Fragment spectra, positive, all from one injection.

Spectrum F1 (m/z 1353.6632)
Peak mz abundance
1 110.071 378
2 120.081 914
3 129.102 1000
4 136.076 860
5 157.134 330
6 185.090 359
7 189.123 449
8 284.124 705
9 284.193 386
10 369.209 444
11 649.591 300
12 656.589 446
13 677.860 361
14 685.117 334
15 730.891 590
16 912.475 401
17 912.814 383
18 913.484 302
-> By mass alone: 157.134 C8H17N2O+. RT 397 s.

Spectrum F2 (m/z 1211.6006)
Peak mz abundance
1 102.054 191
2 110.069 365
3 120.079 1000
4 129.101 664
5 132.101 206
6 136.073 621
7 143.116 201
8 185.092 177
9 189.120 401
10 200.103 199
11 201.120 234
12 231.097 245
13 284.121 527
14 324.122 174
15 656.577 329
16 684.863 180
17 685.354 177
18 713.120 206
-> By mass alone: 102.054 C4H8NO2+. RT 400 s.

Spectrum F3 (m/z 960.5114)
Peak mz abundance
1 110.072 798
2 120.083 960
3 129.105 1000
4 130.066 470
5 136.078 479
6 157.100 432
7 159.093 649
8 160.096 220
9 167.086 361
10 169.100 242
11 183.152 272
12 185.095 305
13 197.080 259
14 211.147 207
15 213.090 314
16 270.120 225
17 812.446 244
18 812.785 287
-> By mass alone: 130.066 C9H8N+. Possible markers: 130.066 (indole methylene). RT 401 s.

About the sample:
Organism or sample type: Homo sapiens
Acquired on: maXis
Method: aqueous extract, maXis
Material: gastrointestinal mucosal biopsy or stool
Data set: Human dataset
Accession: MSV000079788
